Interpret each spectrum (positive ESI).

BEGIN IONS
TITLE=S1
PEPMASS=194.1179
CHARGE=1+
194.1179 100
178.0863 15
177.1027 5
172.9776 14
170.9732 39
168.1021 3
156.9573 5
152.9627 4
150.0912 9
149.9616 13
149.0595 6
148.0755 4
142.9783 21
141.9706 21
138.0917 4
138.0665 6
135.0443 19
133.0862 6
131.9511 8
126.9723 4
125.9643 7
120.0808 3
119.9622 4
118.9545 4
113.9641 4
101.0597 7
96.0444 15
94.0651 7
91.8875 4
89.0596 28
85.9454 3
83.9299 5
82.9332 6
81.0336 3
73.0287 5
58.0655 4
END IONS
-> Composition C11H16NO2+; not identified further. This scan alone may not settle the call. RT = 0.5 min

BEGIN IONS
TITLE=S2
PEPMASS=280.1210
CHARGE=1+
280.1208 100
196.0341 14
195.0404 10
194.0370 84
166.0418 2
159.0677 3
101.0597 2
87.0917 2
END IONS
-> Ion C14H19ClN3O+, likely [M+H]+ of C14H18ClN3O; structure open. RT = 0.5 min.
Assigned peaks: m/z 194.0370 C10H9ClNO+; m/z 280.1208 C14H19ClN3O+ (precursor)
Possible structures for C14H18ClN3O [M+H]+ (probability): 6-chloro-5-(2-piperazin-1-ylethyl)-1,3-dihydroindol-2-one, O=C1Cc2cc(CCN3CCNCC3)c(Cl)cc2N1, p=0.46; none of these, p=0.54

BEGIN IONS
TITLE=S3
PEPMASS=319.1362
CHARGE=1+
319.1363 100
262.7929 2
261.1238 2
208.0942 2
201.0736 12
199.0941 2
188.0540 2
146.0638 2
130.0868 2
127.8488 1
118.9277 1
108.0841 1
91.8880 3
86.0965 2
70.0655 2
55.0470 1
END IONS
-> Low-mass fragments fit 86.0965 C5H12N+, 70.0655 C4H8N+. Commonly read as 86.0965 (leucine or isoleucine immonium), 70.0655 (proline immonium), though other structures fit. RT = 0.5 min

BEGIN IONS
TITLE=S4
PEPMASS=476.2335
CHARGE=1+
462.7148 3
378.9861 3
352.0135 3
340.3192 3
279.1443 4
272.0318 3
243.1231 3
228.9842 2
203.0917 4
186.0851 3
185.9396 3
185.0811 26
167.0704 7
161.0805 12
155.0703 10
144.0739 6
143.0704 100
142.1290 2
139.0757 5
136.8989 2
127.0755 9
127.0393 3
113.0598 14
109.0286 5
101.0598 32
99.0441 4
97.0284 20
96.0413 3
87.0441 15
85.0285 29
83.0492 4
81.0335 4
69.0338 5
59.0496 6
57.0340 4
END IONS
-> Ion C18H38NO13+, likely [M+NH4]+ of C18H34O13; structure open. RT = 0.5 min.
Assigned peaks: m/z 59.0496 C3H7O+; m/z 69.0338 C4H5O+; m/z 81.0335 C5H5O+; m/z 85.0285 C4H5O2+; m/z 87.0441 C4H7O2+; m/z 97.0284 C5H5O2+; m/z 101.0598 C5H9O2+; m/z 109.0286 C6H5O2+; m/z 113.0598 C6H9O2+; m/z 127.0755 C7H11O2+; m/z 139.0757 C8H11O2+; m/z 143.0704 C7H11O3+; m/z 155.0703 C8H11O3+; m/z 161.0805 C7H13O4+; m/z 167.0704 C9H11O3+; m/z 185.0811 C9H13O4+

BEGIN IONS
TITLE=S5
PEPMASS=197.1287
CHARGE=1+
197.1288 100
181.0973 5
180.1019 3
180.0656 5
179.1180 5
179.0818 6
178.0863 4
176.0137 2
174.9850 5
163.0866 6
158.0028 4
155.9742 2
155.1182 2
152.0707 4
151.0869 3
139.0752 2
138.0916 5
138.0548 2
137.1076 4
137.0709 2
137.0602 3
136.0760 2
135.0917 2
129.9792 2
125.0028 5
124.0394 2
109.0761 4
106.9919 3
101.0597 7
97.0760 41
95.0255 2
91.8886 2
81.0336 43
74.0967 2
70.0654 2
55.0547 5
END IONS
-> Ion formula probably C10H17N2O2+. This scan alone may not settle the call. RT = 0.5 min.
Assigned peaks: m/z 55.0547 C4H7+; m/z 70.0654 C4H8N+; m/z 74.0967 C4H12N+; m/z 81.0336 C5H5O+; m/z 97.0760 C5H9N2+; m/z 101.0597 C5H9O2+; m/z 109.0761 C6H9N2+; m/z 135.0917 C8H11N2+; m/z 136.0760 C8H10NO+; m/z 137.0602 C8H9O2+; m/z 137.0709 C7H9N2O+; m/z 137.1076 C8H13N2+; m/z 138.0548 C7H8NO2+; m/z 138.0916 C8H12NO+; m/z 139.0752 C8H11O2+; m/z 151.0869 C8H11N2O+; m/z 152.0707 C8H10NO2+; m/z 155.1182 C8H15N2O+; m/z 163.0866 C9H11N2O+; m/z 179.1180 C10H15N2O+; m/z 180.1019 C10H14NO2+; m/z 181.0973 C9H13N2O2+; m/z 197.1288 C10H17N2O2+ (precursor)

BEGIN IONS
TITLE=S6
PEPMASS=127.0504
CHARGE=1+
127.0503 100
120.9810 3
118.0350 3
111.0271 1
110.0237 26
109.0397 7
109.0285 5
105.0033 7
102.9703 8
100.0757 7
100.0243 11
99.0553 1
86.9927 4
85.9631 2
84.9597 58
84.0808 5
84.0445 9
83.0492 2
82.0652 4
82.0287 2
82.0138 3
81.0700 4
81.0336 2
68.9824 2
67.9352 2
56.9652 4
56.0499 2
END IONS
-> Likely Thymine, Cc1cnc(O)nc1O (C5H6N2O2, [M+H]+). RT = 0.5 min

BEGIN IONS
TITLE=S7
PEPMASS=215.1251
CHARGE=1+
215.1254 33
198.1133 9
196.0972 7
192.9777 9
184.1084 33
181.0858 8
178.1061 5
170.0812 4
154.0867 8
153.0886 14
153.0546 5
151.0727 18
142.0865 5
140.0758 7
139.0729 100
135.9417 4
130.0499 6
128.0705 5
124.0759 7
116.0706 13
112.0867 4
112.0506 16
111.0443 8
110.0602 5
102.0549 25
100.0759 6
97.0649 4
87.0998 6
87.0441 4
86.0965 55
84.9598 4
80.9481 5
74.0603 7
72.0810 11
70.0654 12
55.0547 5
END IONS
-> Ion C7H15N6O2+, likely [M+H]+ of C7H14N6O2; structure open. This scan alone may not settle the call. RT = 0.5 min.
Assigned peaks: m/z 70.0654 C4H8N+; m/z 72.0810 C4H10N+; m/z 74.0603 C3H8NO+; m/z 102.0549 C4H8NO2+; m/z 112.0506 C4H6N3O+; m/z 112.0867 C5H10N3+; m/z 215.1254 C7H15N6O2+ (precursor)
Possible structures for C7H14N6O2 [M+H]+ (probability): 2-N,2-N-bis(methoxymethyl)-1,3,5-triazine-2,4,6-triamine, COCN(COC)c1nc(N)nc(N)n1, p=0.30; 2-N,4-N-bis(methoxymethyl)-1,3,5-triazine-2,4,6-triamine, COCNc1nc(N)nc(NCOC)n1, p=0.27; none of these, p=0.43

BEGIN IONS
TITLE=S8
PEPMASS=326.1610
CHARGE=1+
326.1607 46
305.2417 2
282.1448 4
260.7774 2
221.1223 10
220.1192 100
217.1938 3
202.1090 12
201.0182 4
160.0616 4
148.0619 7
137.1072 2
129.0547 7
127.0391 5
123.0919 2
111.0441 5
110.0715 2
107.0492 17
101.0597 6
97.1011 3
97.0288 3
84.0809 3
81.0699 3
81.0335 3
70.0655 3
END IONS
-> Low-mass fragments fit 148.0619 C6H6N5+, 129.0547 C6H9O3+, 111.0441 C6H7O2+, 107.0492 C7H7O+, 101.0597 C5H9O2+. Tentative formulas, best first: C17H20N5O2+ 0.27. RT = 0.5 min

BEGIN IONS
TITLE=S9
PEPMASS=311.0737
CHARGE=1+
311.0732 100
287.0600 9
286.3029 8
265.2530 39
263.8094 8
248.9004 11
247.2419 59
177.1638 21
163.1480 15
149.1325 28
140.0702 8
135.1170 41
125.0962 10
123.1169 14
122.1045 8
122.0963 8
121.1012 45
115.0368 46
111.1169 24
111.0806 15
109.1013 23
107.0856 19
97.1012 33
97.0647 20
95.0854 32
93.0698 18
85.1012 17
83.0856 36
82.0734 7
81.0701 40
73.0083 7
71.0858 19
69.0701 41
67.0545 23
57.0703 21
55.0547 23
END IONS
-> Ion C12H16NaO8+, likely [M+Na]+ of C12H16O8; structure open. Another ion of the same compound would help confirm this. RT = 0.5 min.
Assigned peaks: m/z 55.0547 C4H7+; m/z 57.0703 C4H9+; m/z 67.0545 C5H7+; m/z 69.0701 C5H9+; m/z 71.0858 C5H11+; m/z 81.0701 C6H9+; m/z 83.0856 C6H11+; m/z 85.1012 C6H13+; m/z 93.0698 C7H9+; m/z 95.0854 C7H11+; m/z 97.0647 C6H9O+; m/z 97.1012 C7H13+; m/z 107.0856 C8H11+; m/z 109.1013 C8H13+; m/z 111.0806 C7H11O+; m/z 111.1169 C8H15+; m/z 115.0368 C3H8NaO3+; m/z 121.1012 C9H13+; m/z 125.0962 C8H13O+; m/z 311.0732 C12H16NaO8+ (precursor)

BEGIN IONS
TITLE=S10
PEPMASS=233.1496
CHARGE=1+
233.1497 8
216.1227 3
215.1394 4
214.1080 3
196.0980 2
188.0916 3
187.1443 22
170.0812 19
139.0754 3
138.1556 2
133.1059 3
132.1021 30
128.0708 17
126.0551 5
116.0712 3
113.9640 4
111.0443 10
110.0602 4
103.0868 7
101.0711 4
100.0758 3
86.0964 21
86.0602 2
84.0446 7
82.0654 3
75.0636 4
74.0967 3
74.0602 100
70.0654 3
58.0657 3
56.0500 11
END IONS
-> Ion C10H21N2O4+, likely [M+H]+ of C10H20N2O4; structure open. RT = 0.5 min.
Assigned peaks: m/z 56.0500 C3H6N+; m/z 74.0602 C3H8NO+; m/z 84.0446 C4H6NO+; m/z 86.0964 C5H12N+; m/z 103.0868 C4H11N2O+; m/z 111.0443 C6H7O2+; m/z 126.0551 C6H8NO2+; m/z 128.0708 C6H10NO2+; m/z 132.1021 C6H14NO2+; m/z 170.0812 C8H12NO3+; m/z 187.1443 C9H19N2O2+; m/z 233.1497 C10H21N2O4+ (precursor)
Possible structures for C10H20N2O4 [M+H]+ (probability): Threonylleucine, CC(C)CC(NC(=O)C(N)C(C)O)C(=O)O, p=0.30; Thr-Ile, CCC(C)C(NC(=O)C(N)C(C)O)C(=O)O, p=0.10; none of these, p=0.60

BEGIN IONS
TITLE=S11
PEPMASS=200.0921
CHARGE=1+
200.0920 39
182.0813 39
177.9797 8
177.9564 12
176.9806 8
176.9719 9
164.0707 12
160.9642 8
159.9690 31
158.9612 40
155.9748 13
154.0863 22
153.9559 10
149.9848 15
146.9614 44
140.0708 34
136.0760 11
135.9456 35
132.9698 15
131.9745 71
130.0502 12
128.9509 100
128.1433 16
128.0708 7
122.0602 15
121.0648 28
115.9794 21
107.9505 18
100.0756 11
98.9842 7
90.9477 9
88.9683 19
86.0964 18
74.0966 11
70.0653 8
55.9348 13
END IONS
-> Ion formula probably C9H14NO4+. This scan alone may not settle the call. Some main peaks are unassigned, so the spectrum may be mixed. RT = 0.6 min

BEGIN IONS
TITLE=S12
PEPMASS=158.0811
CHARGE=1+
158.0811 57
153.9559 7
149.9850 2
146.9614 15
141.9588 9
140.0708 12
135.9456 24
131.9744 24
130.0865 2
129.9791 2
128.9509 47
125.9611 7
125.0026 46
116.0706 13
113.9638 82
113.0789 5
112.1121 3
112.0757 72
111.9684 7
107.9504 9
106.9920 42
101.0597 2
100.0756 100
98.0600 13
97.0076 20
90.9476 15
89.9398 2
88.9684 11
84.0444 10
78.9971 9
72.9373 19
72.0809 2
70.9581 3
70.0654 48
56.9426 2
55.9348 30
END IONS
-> Ion C7H12NO3+, likely [M+H]+ of C7H11NO3; structure open. Some main peaks are unassigned, so the spectrum may be mixed. RT = 0.6 min

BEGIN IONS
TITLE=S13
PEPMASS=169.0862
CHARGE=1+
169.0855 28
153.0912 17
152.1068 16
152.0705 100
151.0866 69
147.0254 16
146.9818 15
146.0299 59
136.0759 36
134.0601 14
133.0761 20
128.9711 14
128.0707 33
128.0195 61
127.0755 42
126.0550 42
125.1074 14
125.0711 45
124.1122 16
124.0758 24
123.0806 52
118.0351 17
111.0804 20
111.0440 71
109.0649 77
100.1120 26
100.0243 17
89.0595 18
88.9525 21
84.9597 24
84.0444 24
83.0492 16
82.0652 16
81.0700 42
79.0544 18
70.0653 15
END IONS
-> Mass differences fit C2H2O to 127.0755, CH2O2 to 123.0806, C2H4O2 to 109.0649. Low-mass fragments fit 153.0912 C9H13O2+, 128.0707 C6H10NO2+, 127.0755 C7H11O2+, 126.0550 C6H8NO2+, 125.0711 C6H9N2O+, 124.0758 C7H10NO+, 123.0806 C8H11O+, 111.0804 C7H11O+, 111.0440 C6H7O2+, 109.0649 C7H9O+, 89.0595 C4H9O2+, 83.0492 C5H7O+, 81.0700 C6H9+, 79.0544 C6H7+. Commonly read as 89.0595 (polyethylene glycol unit), though other structures fit. RT = 0.6 min

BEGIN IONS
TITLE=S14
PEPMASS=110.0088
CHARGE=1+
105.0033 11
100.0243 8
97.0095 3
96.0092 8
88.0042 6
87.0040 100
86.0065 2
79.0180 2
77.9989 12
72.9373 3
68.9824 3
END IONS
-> Probably not a sample metabolite as such: magnesium adduct ion, MgC3H4NO2+. RT = 0.6 min

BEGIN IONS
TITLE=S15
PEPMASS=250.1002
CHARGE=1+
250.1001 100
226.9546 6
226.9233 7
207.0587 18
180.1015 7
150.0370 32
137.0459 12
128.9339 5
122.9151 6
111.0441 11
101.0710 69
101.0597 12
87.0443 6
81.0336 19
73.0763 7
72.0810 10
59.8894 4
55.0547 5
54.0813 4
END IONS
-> Low-mass fragments fit 81.0336 C5H5O+, 73.0763 C3H9N2+, 72.0810 C4H10N+, 55.0547 C4H7+. RT = 0.6 min

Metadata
Sample origin: Homo sapiens
Mass spectrometer: Q Exactive
Study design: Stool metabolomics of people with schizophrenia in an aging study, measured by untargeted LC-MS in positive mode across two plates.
Material: stool
Method: positive mode, Q Exactive
Clinical group: schizophrenia
Title: Schizophrenia and aging study
